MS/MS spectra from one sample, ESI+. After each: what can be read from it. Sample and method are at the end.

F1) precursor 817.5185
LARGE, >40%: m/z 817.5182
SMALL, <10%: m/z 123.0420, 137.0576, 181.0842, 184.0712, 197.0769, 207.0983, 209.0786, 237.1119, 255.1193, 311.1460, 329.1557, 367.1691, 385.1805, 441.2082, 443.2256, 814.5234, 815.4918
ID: Formula: undetermined. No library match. Retention 6.6 min.

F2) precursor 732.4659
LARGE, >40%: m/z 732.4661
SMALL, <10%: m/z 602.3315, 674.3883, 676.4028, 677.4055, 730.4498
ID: Mass differences fit C4H8 to 676.4028. Tentative formulas, best first: C34H71NO13P+ (83% of fragment height); C39H67NNaO10+ (83% of fragment height). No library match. Retention 6.6 min.

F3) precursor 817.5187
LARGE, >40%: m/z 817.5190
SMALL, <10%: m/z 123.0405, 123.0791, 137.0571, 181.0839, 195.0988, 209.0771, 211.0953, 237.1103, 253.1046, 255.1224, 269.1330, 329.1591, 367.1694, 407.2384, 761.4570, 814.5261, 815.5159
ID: Mass differences fit C4H8 to 761.4570. Formula: undetermined. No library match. Retention 6.7 min.

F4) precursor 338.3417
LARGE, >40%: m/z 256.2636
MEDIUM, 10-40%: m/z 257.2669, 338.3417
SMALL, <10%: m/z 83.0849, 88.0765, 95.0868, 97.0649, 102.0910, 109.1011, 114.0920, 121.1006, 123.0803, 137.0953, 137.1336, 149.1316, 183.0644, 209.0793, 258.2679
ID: Likely formula C22H43NO ([M+H]+, ion C22H44NO+). Class: Fatty Acyls. Retention 6.7 min.
Assigned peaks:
256.2636: C16H34NO+
338.3417: precursor
Chance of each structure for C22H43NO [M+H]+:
N-cyclohexylhexadecanamide, CCCCCCCCCCCCCCCC(=O)NC1CCCCC1 (41%)
not listed (59%)

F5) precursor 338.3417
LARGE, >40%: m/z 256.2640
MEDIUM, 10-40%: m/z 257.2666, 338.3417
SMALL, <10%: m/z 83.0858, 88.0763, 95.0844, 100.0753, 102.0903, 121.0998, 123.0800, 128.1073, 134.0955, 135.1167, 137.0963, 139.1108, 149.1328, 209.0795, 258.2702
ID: [M+H]+ of C22H43NO; probably N-cyclohexylhexadecanamide, CCCCCCCCCCCCCCCC(=O)NC1CCCCC1 or a near isomer. Class: Fatty Acyls. Retention 6.7 min.
Assigned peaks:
256.2640: C16H34NO+
338.3417: precursor
Chance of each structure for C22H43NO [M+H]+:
N-cyclohexylhexadecanamide, CCCCCCCCCCCCCCCC(=O)NC1CCCCC1 (74%)
not listed (26%)

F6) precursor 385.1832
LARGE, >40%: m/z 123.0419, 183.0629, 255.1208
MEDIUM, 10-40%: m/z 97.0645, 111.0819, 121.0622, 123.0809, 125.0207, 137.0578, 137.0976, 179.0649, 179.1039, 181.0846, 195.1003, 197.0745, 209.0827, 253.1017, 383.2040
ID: Low-mass fragments fit 97.0645 C6H9O+. Formula: undetermined. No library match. Retention 6.7 min.

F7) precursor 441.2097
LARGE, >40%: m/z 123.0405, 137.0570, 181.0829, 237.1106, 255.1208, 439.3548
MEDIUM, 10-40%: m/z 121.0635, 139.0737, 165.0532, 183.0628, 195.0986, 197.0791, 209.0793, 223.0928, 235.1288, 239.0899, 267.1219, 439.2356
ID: Ion formula C20H34NaO9+; adduct and structure open. This scan alone may not settle the call. Retention 6.7 min.

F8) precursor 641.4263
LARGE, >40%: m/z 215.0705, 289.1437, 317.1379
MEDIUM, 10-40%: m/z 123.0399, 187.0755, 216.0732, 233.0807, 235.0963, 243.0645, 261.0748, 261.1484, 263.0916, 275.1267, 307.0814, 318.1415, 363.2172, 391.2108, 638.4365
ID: Tentative composition C35H61O10+. Another ion of the same compound would help confirm this. Retention 6.8 min.
Assigned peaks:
187.0755: C12H11O2+
215.0705: C13H11O3+
233.0807: C13H13O4+
235.0963: C13H15O4+
243.0645: C14H11O4+
261.0748: C14H13O5+
261.1484: C16H21O3+
263.0916: C14H15O5+
275.1267: C16H19O4+
289.1437: C17H21O4+
307.0814: C15H15O7+
317.1379: C18H21O5+
363.2172: C21H31O5+

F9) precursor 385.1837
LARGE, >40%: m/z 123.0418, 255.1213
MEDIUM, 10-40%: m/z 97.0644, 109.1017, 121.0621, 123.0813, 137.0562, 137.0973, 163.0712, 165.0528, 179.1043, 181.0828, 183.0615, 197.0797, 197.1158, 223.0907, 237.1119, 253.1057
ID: Low-mass fragments fit 109.1017 C8H13+. Formula: undetermined. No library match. Retention 6.8 min.

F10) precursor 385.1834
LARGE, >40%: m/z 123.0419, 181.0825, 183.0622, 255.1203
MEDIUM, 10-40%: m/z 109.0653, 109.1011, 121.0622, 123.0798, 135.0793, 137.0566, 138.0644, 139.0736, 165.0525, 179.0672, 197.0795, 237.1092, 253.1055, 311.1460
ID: Tentative composition C17H30NaO8+. Retention 6.9 min.
Assigned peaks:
109.0653: C7H9O+
109.1011: C8H13+
121.0622: C6H10NaO+
135.0793: C9H11O+
137.0566: C6H10NaO2+
139.0736: C6H12NaO2+
165.0525: C7H10NaO3+
179.0672: C8H12NaO3+
181.0825: C8H14NaO3+
183.0622: C7H12NaO4+
237.1092: C11H18NaO4+
253.1055: C11H18NaO5+
255.1203: C11H20NaO5+
311.1460: C14H24NaO6+

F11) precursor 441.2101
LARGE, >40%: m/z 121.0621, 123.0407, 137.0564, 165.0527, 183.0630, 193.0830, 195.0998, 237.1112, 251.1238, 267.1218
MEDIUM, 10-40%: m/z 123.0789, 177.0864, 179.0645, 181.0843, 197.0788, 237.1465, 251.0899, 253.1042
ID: Likely formula C20H34O9 ([M+Na]+, ion C20H34NaO9+). This scan alone may not settle the call. Retention 6.9 min.
Assigned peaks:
121.0621: C6H10NaO+
137.0564: C6H10NaO2+
165.0527: C7H10NaO3+
183.0630: C7H12NaO4+
193.0830: C9H14NaO3+
195.0998: C9H16NaO3+
197.0788: C8H14NaO4+
237.1112: C13H17O4+
237.1465: C12H22NaO3+
253.1042: C11H18NaO5+
267.1218: C14H19O5+

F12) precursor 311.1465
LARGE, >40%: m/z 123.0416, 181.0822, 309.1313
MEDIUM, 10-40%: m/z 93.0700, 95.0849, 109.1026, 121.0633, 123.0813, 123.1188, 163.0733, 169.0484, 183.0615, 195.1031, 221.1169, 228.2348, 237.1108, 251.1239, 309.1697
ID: Tentative composition C14H24NaO6+. Retention 6.9 min.

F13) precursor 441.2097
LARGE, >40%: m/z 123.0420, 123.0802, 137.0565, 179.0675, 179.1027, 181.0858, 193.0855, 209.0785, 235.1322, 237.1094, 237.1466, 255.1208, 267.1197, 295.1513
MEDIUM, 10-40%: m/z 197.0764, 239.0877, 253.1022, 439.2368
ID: Likely formula C20H34O9 ([M+Na]+, ion C20H34NaO9+). This scan alone may not settle the call. Retention 6.9 min.
Assigned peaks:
137.0565: C6H10NaO2+
179.0675: C8H12NaO3+
181.0858: C10H13O3+
193.0855: C11H13O3+
209.0785: C9H14NaO4+
235.1322: C14H19O3+
237.1094: C11H18NaO4+
237.1466: C12H22NaO3+
239.0877: C10H16NaO5+
255.1208: C11H20NaO5+
267.1197: C12H20NaO5+
295.1513: C14H24NaO5+

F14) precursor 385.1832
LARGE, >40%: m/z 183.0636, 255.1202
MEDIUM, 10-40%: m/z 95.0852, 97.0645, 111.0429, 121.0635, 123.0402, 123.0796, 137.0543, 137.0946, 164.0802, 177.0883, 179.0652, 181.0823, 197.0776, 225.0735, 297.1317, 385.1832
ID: Low-mass fragments fit 97.0645 C6H9O+, 95.0852 C7H11+. Formula: undetermined. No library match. Retention 6.9 min.

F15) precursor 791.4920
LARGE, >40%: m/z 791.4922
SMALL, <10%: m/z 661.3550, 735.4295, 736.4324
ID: Tentative composition C42H72NaO12+. This scan alone may not settle the call. Retention 7.1 min.
Assigned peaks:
661.3550: C34H54NaO11+
735.4295: C38H64NaO12+
791.4922: precursor

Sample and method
Species: Pyrenochaetopsis leptospora
Mass spectrometer: impact HD
Preparation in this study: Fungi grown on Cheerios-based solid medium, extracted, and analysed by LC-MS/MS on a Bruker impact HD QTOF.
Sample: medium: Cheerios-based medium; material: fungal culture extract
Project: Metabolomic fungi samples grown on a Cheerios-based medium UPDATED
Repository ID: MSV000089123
